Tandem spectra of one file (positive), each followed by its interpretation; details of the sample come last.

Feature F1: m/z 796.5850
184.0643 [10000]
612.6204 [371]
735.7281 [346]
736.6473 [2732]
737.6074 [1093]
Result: Tentative composition C45H83NO8P+. Likely class: Glycerophospholipids. Estimated probability 0.85. Retention 19.7 min.

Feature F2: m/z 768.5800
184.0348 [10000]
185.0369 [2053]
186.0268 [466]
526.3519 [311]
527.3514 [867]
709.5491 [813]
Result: Tentative composition C44H81NO7P+. What was isolated is the M+2 isotope of that ion. Retention 19.8 min.

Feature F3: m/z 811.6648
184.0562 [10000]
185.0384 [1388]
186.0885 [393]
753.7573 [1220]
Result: Tentative composition C47H92N2O6P+. This scan alone may not settle the call. Some main peaks are unassigned, so the spectrum may be mixed. Retention 19.4 min.

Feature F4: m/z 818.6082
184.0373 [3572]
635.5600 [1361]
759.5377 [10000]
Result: Precursor loses C3H9N to 759.5377. Tentative composition C48H85NO7P+. This scan alone may not settle the call. Retention 19.7 min.

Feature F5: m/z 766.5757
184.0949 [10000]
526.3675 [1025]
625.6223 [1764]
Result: Tentative composition C44H81NO7P+. This scan alone may not settle the call. Retention 19.6 min.

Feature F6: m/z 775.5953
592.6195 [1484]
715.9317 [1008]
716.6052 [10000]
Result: Tentative composition C42H84N2O8P+. Retention 19.4 min.

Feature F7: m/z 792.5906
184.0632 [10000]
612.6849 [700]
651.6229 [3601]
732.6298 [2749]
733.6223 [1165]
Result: Tentative composition C46H83NO7P+. Retention 19.6 min.

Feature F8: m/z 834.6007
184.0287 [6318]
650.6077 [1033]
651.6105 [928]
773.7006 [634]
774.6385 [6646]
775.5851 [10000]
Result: Tentative composition C48H85NO8P+. This scan alone may not settle the call. Estimated probability 0.72. Retention 19.8 min.

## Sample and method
Species: Homo sapiens
Instrument: LTQ Velos ETD
Preparation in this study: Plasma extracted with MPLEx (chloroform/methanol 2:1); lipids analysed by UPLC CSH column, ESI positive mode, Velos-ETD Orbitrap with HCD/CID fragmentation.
Material: blood plasma
Method: LC-MS/MS lipidomics, positive mode
Title: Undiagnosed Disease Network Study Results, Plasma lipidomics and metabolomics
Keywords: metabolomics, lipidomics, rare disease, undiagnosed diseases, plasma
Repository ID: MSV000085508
